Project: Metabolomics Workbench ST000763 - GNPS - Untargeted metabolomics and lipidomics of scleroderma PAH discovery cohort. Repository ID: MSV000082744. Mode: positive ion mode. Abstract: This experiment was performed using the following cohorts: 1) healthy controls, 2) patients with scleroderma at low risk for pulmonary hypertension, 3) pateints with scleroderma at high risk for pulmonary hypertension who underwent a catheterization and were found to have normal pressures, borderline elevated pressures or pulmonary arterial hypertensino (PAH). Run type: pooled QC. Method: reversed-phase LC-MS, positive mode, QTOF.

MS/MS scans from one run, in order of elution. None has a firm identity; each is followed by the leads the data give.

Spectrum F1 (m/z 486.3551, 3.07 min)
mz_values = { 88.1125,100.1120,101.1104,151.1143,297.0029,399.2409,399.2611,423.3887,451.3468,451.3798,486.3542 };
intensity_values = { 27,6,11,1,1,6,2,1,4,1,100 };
ion = ["C5H14N+","C6H14N+","","","","","","","","","C28H49NNaO4+ (precursor)"]
Interpretation: Best ion formula, uncertain: C28H49NNaO4+. This ion alone may not settle the call. Estimated probability 0.61.

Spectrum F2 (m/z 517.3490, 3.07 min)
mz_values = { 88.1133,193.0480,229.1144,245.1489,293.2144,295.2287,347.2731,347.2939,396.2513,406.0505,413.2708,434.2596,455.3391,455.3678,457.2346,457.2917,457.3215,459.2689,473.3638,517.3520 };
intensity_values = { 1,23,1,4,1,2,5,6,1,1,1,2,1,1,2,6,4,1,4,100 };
ion = ["","C8H10NaO4+","","","","C18H31O3+","C26H35+","","","","","","C26H47O6+ loss of C3H3Na","","","C26H42NaO5+ loss of C3H8O","","","C28H50NaO4+ loss of CO2","C29H50NaO6+ (precursor)"]
Interpretation: Likely formula C29H50O6 ([M+Na]+, ion C29H50NaO6+). This scan alone may not settle the call. Estimated probability 0.73.

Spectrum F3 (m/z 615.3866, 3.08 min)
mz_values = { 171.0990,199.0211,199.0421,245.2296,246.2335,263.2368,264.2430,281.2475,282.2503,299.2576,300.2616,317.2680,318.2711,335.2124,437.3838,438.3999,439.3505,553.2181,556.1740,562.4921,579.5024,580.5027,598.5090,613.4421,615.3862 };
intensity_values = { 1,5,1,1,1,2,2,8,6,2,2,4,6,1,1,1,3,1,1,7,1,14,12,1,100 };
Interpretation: Ion formula C34H56NaO8+; adduct and structure open. This ion alone may not settle the call.

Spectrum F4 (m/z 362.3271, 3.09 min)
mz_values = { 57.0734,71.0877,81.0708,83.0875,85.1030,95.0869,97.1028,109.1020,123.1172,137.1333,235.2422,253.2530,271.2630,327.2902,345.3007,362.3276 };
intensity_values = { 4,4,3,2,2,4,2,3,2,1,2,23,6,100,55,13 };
ion = ["","","","","","","","","","","","C17H33O+","C17H35O2+ loss of C3H9NO2","C20H39O3+ loss of H2O + NH3","C20H41O4+ loss of NH3","C20H44NO4+ (precursor)"]
Interpretation: Probably MG 17:0, C20H40O4, as [M+NH4]+. Estimated probability 0.83.

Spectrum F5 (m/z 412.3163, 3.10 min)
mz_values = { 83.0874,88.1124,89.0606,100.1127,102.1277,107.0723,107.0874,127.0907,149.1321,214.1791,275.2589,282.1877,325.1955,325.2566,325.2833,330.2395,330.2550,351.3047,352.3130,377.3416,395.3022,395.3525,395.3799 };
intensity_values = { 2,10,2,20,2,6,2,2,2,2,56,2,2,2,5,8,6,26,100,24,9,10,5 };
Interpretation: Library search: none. No formula scored well. By mass alone: 100.1127 C6H14N+, 88.1124 C5H14N+.

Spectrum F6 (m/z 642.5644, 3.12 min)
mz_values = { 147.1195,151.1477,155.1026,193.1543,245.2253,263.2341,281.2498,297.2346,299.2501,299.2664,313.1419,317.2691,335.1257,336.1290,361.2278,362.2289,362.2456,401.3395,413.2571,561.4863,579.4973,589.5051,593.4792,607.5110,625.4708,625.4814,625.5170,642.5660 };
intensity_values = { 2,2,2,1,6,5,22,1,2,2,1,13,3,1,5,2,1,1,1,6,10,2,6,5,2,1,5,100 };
ion = ["","C11H19+","","","C18H29+","","C18H33O2+","","","","","C18H37O4+","","","","","","","","C36H65O4+ loss of C2H11NO2","C36H67O5+ loss of C2H9NO","","","","","","","C38H76NO6+ (precursor)"]
Interpretation: Best ion formula, uncertain: C38H76NO6+. Estimated probability 0.53.

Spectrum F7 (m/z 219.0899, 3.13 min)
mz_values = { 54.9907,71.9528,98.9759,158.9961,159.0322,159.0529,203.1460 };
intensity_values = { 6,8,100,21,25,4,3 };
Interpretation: Reads as metal adduct ion. Estimated probability 0.71.

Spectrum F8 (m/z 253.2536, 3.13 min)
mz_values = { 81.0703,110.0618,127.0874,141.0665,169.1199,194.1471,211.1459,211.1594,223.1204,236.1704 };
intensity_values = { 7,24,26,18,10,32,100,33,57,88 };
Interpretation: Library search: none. No formula scored well. By mass alone: 81.0703 C6H9+.

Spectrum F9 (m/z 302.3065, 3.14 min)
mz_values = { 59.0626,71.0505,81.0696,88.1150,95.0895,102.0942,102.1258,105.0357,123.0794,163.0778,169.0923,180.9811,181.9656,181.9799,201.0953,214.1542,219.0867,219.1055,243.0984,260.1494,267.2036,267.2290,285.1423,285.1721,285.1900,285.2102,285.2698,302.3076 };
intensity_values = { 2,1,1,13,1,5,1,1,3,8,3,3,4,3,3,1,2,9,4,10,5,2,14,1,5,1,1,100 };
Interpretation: Ion formula C18H40NO2+; adduct and structure open. This scan alone may not settle the call.

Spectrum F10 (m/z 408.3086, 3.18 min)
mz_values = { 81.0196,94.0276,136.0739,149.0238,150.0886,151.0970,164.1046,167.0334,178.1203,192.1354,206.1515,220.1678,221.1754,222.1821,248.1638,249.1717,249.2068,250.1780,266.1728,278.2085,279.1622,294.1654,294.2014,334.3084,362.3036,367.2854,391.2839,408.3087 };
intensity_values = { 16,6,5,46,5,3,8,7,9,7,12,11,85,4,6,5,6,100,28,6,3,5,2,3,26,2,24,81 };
ion = ["","","","C8H5O3+","","","","C8H7O4+","","","","","C11H25O4+","","C15H22NO2+","","C13H29O4+","","","","","","","","","","C24H39O4+ loss of NH3","C24H42NO4+ (precursor)"]
Interpretation: Likely formula C24H38O4 ([M+NH4]+, ion C24H42NO4+). This scan alone may not settle the call. Estimated probability 0.72.
Candidates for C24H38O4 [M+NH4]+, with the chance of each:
  0.30 Bis(2-ethylhexyl) terephthalate, CCCCC(CC)COC(=O)c1ccc(C(=O)OCC(CC)CCCC)cc1
  0.07 bis(2-ethylhexyl) benzene-1,3-dicarboxylate, CCCCC(CC)COC(=O)c1cccc(C(=O)OCC(CC)CCCC)c1
  0.05 dioctyl benzene-1,4-dicarboxylate, CCCCCCCCOC(=O)c1ccc(C(=O)OCCCCCCCC)cc1
  0.03 bis(6-methylheptyl) benzene-1,3-dicarboxylate, CC(C)CCCCCOC(=O)c1cccc(C(=O)OCCCCCC(C)C)c1
  0.03 dioctyl benzene-1,3-dicarboxylate, CCCCCCCCOC(=O)c1cccc(C(=O)OCCCCCCCC)c1
  0.52 something else

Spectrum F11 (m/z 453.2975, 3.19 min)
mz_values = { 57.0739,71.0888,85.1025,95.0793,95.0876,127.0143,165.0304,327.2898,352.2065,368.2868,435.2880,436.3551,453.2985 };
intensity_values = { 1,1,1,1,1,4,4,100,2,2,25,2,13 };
ion = ["","","","","","","C5H10O4P+","C20H39O3+","","","C22H44O6P+ loss of H2O","","C22H46O7P+ (precursor)"]
Interpretation: Likely formula C22H45O7P ([M+H]+, ion C22H46O7P+). Estimated probability 0.83.
Candidates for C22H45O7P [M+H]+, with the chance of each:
  0.15 CCCCCCCCCCCCCCCCC(=O)OCC(O)COP(=O)(OC)OC (in silico)
  0.85 something else

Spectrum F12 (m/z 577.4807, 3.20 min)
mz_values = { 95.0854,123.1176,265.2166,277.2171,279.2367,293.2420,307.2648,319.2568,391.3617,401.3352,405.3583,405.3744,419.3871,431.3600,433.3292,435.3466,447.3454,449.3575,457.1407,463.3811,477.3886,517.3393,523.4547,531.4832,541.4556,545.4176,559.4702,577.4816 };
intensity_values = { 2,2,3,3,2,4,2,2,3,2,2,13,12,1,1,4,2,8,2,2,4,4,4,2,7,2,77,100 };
ion = ["","","","","","","","","","","","C27H49O2+","C28H51O2+","","","C27H47O4+","","","","","","","C36H59O2+ loss of 3 H2O","","","","C36H63O4+ loss of H2O","C36H65O5+ (precursor)"]
Interpretation: Best ion formula, uncertain: C36H65O5+. This scan alone may not settle the call. Estimated probability 0.79.
Candidates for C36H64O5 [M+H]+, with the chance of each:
  0.06 CC1CC(C)(C)C2CCC3(C)C(CCC4C5(C)CCC(C(C)C(O)CC(O)C(O)C(O)CO)C5CCC43C)C2(C)C1
  0.03 CC1CC(C)(C)C2CCC3(C)C(CCC4C5(C)CCC(C(C)CC(O)C(O)C(O)C(O)CO)C5CCC43C)C2(C)C1
  0.03 CCOC(O)CC1CCC(C2CCC(C)C3C(O)C4C(C)C5(C)C(O)C(C(C)O)C(C)CC5(C)CC4(C)CC23)CC1
  0.88 something else

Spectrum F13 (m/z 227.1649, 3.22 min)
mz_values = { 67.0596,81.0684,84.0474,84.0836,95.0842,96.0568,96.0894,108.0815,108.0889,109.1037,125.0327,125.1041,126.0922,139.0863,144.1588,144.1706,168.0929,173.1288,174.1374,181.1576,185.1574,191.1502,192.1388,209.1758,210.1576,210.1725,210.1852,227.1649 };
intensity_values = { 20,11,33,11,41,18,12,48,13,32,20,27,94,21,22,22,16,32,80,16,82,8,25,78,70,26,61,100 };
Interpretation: Best ion formula, uncertain: C13H23O3+. This spectrum alone may not be enough to confirm it. Some main peaks are unassigned, so the spectrum may be mixed.

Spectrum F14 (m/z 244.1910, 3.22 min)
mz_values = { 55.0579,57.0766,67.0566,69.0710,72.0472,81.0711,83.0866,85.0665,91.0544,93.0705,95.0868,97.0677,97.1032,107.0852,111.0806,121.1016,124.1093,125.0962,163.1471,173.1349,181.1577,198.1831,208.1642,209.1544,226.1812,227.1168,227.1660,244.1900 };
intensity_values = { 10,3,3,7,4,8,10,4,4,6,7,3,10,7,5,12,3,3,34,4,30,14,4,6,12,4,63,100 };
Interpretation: Ion formula C13H26NO3+; adduct and structure open. This scan alone may not settle the call.

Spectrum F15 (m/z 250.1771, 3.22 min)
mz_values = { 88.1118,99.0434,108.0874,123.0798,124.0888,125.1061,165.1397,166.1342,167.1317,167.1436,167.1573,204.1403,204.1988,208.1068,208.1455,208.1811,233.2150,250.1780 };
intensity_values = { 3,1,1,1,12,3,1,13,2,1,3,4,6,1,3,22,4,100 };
ion = ["C5H14N+","C5H7O2+","","","","","","","","","","","","","","","","C13H25NNaO2+ (precursor)"]
Interpretation: Best ion formula, uncertain: C13H25NNaO2+. This ion alone may not settle the call. Estimated probability 0.80.
